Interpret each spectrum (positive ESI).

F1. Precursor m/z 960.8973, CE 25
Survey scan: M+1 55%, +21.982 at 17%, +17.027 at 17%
large (25-100%): 81.071 [C6H9+] / 95.087 [C7H11+] / 102.129 / 603.529 [C38H69NO4+•] / 604.528 / 605.538 / 631.556 / 632.561 / 633.572 [C40H75NO4+•] / 659.597 / 660.596 [C42H78NO4+] / 661.605 [C42H79NO4+•] / 662.608 | small (0-25%): 83.087 [C6H11+] / 109.102 [C8H13+] / 123.117 [C9H15+] / 658.586 / 663.616
Assignment: Best ion formula, uncertain: C61H118NO6+. (p = 0.51). Retention 17.3 min.

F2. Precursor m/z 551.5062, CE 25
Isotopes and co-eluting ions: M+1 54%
large (25-100%): 551.505 [C35H67O4+ (precursor)] | small (0-25%): 81.071 [C6H9+] / 83.086 [C6H11+] / 85.102 [C6H13+] / 95.086 [C7H11+] / 97.102 [C7H13+] / 109.102 [C8H13+] / 111.117 [C8H15+] / 123.117 [C9H15+] / 125.133 [C9H17+] / 137.133 [C10H17+] / 137.870 / 151.149 [C11H19+] / 165.165 [C12H21+] / 221.227 / 239.238 / 439.209 / 495.268
Assignment: Ion formula C35H67O4+; adduct and structure open. (p = 1.00). Retention 17.4 min.

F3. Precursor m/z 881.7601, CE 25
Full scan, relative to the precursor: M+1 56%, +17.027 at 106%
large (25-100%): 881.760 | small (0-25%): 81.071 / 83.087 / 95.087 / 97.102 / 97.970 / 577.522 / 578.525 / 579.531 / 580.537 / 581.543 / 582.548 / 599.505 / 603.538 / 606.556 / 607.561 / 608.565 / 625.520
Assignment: Ion formula C55H102NaO6+; adduct and structure open. This scan alone may not settle the call. Retention 17.4 min.

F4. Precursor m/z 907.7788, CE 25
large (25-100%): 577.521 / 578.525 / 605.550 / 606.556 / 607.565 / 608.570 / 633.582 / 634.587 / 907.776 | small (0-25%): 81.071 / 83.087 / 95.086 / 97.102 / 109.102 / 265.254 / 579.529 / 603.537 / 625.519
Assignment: Fragments with one fitting formula: 109.102 C8H13+, 97.102 C7H13+, 95.086 C7H11+, 83.087 C6H11+, 81.071 C6H9+. The spectrum may be mixed. Retention 17.5 min.

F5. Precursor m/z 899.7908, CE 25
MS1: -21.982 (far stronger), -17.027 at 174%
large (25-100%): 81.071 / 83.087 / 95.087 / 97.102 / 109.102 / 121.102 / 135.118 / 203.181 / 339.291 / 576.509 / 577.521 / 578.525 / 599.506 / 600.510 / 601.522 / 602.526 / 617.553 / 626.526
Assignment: Ion formula C57H104NO6+; adduct and structure open. The selected precursor is its M+1 isotope peak. (p = 0.98). Retention 17.2 min.

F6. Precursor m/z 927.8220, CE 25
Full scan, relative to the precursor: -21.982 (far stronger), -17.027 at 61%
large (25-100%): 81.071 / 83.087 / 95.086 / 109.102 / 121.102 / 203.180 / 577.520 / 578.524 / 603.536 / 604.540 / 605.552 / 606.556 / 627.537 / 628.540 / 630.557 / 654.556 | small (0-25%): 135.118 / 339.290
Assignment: Best ion formula, uncertain: C59H108NO6+. The selected precursor is its M+1 isotope peak. Retention 17.5 min.

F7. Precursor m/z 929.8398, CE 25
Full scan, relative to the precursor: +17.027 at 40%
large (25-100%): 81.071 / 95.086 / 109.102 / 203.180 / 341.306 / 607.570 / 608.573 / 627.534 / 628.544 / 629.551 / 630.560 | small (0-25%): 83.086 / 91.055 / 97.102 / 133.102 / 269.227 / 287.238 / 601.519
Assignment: Ion formula C59H110NO6+; adduct and structure open. Likely class: Glycerolipids. The selected precursor is its M+1 isotope peak. (p = 0.97). Retention 17.3 min.

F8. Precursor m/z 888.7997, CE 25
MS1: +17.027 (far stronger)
large (25-100%): 81.071 [C6H9+] / 83.087 [C6H11+] / 95.087 [C7H11+] / 109.102 [C8H13+] / 589.521 [C36H70NaO4+] / 591.537 [C36H72NaO4+] / 601.521 [C37H70NaO4+] / 603.538 [C37H72NaO4+] / 606.626 [C40H80NO2+] / 615.538 [C38H72NaO4+] / 632.641 [C42H82NO2+] / 888.804 [C54H107NNaO6+ (precursor)] | small (0-25%): 97.102 [C7H13+] / 123.118 [C9H15+] / 264.269 [C16H35NNa+] / 575.508 [C35H68NaO4+] / 577.517 / 870.861
Assignment: Best ion formula, uncertain: C54H107NNaO6+. Another ion of the same compound would help confirm this. (p = 0.54). Retention 17.1 min.

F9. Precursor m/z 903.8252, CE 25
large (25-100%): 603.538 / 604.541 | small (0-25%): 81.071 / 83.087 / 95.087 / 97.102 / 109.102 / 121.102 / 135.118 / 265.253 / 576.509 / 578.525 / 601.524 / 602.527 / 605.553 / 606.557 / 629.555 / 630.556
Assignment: Ion formula C57H108NO6+; adduct and structure open. The selected precursor is its M+1 isotope peak. Retention 17.3 min.

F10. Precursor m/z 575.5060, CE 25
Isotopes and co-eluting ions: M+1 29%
large (25-100%): 575.506 [C37H67O4+ (precursor)] | small (0-25%): 81.071 [C6H9+] / 83.087 [C6H11+] / 85.102 [C6H13+] / 93.071 [C7H9+] / 95.086 [C7H11+] / 97.102 [C7H13+] / 107.087 [C8H11+] / 109.102 [C8H13+] / 121.102 [C9H13+] / 123.118 [C9H15+] / 135.118 [C10H15+] / 137.133 [C10H17+] / 149.133 [C11H17+] / 163.149 [C12H19+] / 239.238 [C16H31O+] / 263.238 [C18H31O+] / 313.275 [C19H37O3+]
Assignment: Best ion formula, uncertain: C37H67O4+. This spectrum alone may not be enough to confirm it. (p = 0.66). Retention 17.4 min.

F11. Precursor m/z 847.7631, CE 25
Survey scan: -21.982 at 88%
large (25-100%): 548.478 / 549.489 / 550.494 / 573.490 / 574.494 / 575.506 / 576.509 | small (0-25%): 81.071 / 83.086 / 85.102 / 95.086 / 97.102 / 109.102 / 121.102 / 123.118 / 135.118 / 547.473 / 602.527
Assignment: Ion formula C53H100NO6+; adduct and structure open. The selected precursor is its M+1 isotope peak. Retention 17.5 min.

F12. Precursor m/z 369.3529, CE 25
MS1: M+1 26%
large (25-100%): 369.353 [C27H45+ (precursor)] | small (0-25%): 81.071 [C6H9+] / 83.086 [C6H11+] / 95.086 [C7H11+] / 109.102 [C8H13+] / 121.102 [C9H13+] / 123.118 [C9H15+] / 135.117 [C10H15+] / 147.118 [C11H15+] / 149.133 [C11H17+] / 161.133 [C12H17+] / 163.149 [C12H19+] / 175.149 [C13H19+] / 189.165 [C14H21+] / 203.181 [C15H23+] / 215.180 / 243.212 [C18H27+] / 257.227
Assignment: Tentatively Cholesterol, CC(C)CCCC(C)C1CCC2C3CC=C4CC(O)CCC4(C)C3CCC12C or a related isomer (C27H46O, [M+H-H2O]+). Likely class: Steroids and steroid derivatives. (p = 0.61). Retention 17.4 min.
Ranked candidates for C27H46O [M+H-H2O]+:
- Cholesterol, CC(C)CCCC(C)C1CCC2C3CC=C4CC(O)CCC4(C)C3CCC12C (43%)
- none of these (57%)

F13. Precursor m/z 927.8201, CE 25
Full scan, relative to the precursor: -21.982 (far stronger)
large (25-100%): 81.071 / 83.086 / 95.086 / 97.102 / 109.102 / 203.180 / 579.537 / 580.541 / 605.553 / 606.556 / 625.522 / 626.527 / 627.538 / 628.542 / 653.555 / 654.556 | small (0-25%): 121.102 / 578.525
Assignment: Ion formula C59H108NO6+; adduct and structure open. The selected precursor is its M+1 isotope peak. (p = 0.98). Retention 17.1 min.

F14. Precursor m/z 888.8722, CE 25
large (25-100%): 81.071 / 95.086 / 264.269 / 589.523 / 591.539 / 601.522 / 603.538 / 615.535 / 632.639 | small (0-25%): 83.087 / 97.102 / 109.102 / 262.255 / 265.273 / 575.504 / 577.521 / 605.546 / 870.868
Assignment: Best ion formula, uncertain: C58H112NO4+. The selected precursor is its M+2 isotope peak. (p = 0.56). Retention 17.1 min.

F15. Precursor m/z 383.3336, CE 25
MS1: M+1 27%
large (25-100%): 383.332 [C27H43O+ (precursor)] | small (0-25%): 81.071 [C6H9+] / 95.087 [C7H11+] / 107.050 [C7H7O+] / 109.102 [C8H13+] / 157.102 [C12H13+] / 247.244 [C18H31+] / 365.321
Assignment: Tentatively 3,5-cholestadien-7-one, CC(C)CCCC(C)C1CCC2C3C(=O)C=C4C=CCCC4(C)C3CCC12C (C27H42O, [M+H]+). Likely class: Steroids and steroid derivatives. (p = 0.51). Retention 17.3 min.
Ranked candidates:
- 3,5-cholestadien-7-one, CC(C)CCCC(C)C1CCC2C3C(=O)C=C4C=CCCC4(C)C3CCC12C as [M+H]+ (51%)
- CC(C)CCCC(C)C1CCC2C3=CC=C4CC(=O)CCC4(C)C3CCC21C as [M+H]+ (13%)
- 7-Oxocholesterol, CC(C)CCCC(C)C1CCC2C3C(=O)C=C4CC(O)CCC4(C)C3CCC12C as [M+H-H2O]+ (4%)
- CC(C)CCCC(C)C1CCC2C3C(C=O)=C4C=CCCC4(C)C3CCC12C as [M+H]+ (4%)
- none of these (28%)

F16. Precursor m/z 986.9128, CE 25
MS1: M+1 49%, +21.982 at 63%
large (25-100%): 88.113 / 102.129 | small (0-25%): 81.071 / 83.086 / 85.102 [C6H13+] / 93.071 / 95.087 / 109.102 / 121.102 / 628.538 / 648.506 / 673.524 / 674.517 / 682.583 / 701.553 / 702.553 / 703.569 / 704.569
Assignment: Ion formula C63H120NO6+; adduct and structure open. This scan alone may not settle the call. (p = 0.95). Retention 17.3 min.

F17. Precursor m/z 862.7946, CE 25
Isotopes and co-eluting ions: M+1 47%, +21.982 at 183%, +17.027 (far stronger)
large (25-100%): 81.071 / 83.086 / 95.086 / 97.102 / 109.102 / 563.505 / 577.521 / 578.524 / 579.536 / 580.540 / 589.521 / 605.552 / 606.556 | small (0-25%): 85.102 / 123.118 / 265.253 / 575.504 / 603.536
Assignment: Best ion formula, uncertain: C55H105O6+. The selected precursor is its M+1 isotope peak. Retention 17.4 min.

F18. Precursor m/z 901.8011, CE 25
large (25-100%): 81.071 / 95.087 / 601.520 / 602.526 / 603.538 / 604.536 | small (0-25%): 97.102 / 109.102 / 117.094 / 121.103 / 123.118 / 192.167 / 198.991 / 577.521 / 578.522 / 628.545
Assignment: Fragments with one fitting formula: 123.118 C9H15+, 109.102 C8H13+, 97.102 C7H13+, 95.087 C7H11+, 81.071 C6H9+. Retention 17.1 min.

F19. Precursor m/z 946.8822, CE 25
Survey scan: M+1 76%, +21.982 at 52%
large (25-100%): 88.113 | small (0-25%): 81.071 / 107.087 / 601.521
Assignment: Best ion formula, uncertain: C60H116NO6+. This scan alone may not settle the call. (p = 0.82). Retention 17.3 min.

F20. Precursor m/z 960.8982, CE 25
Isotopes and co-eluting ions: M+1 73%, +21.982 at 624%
large (25-100%): 102.129 | small (0-25%): 81.071 / 85.102 [C6H13+] / 88.113 / 95.087 / 109.102 / 577.521 / 660.597 / 661.501 / 687.538
Assignment: Best ion formula, uncertain: C61H118NO6+. (p = 0.59). Retention 17.5 min.

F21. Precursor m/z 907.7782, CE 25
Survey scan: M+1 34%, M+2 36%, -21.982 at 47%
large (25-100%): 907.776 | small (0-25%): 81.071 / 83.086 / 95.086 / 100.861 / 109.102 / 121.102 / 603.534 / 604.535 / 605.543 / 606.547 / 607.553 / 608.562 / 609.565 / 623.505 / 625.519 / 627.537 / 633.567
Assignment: Ion formula C57H104NaO6+; adduct and structure open. This scan alone may not settle the call. Retention 17.1 min.

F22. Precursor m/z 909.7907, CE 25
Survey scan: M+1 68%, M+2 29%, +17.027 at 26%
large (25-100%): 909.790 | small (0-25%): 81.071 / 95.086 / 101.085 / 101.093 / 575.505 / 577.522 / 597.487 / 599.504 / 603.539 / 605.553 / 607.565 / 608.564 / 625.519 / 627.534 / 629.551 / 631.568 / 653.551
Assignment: Fragments with one fitting formula: 95.086 C7H11+, 81.071 C6H9+. Retention 17.4 min.

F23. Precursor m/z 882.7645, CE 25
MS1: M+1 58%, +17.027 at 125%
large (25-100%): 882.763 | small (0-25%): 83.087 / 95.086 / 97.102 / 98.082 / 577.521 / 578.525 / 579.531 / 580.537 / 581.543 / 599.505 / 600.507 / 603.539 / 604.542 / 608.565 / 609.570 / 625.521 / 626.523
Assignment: Ion formula C55H102NaO6+; adduct and structure open. The selected precursor is its M+1 isotope peak. Retention 17.5 min.

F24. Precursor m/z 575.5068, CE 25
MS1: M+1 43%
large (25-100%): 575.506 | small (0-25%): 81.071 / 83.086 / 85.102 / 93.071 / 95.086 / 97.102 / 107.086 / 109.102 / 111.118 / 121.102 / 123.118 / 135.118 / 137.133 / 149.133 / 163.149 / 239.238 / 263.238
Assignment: Fragments with one fitting formula: 163.149 C12H19+, 149.133 C11H17+, 137.133 C10H17+, 135.118 C10H15+, 123.118 C9H15+, 121.102 C9H13+, 111.118 C8H15+, 109.102 C8H13+, 107.086 C8H11+, 97.102 C7H13+, 95.086 C7H11+, 93.071 C7H9+, 85.102 C6H13+, 83.086 C6H11+, 81.071 C6H9+. Retention 17.2 min.

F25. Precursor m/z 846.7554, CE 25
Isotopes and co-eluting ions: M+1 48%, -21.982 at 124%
large (25-100%): 547.474 / 549.490 [C35H65O4+] / 573.490 [C37H65O4+] / 575.506 | small (0-25%): 81.071 [C6H9+] / 83.087 [C6H11+] / 95.086 [C7H11+] / 97.102 [C7H13+] / 109.102 [C8H13+] / 121.102 [C9H13+] / 123.118 [C9H15+] / 135.118 [C10H15+] / 137.133 [C10H17+] / 237.222 [C16H29O+] / 239.238 / 263.238 / 577.522 [C37H69O4+] / 601.522 [C39H69O4+]
Assignment: Ion formula C53H100NO6+; adduct and structure open. (p = 1.00). Retention 17.2 min.

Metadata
MS platform: Thermo Q Exactive Plus Orbitrap
Method: positive mode, reversed phase C18
Run type: pooled QC
Run details: chromatography: Reversed phase; ACQUITY UPLC CSH C18 (100 x 2.1mm,1.7um); material: Liver
Title: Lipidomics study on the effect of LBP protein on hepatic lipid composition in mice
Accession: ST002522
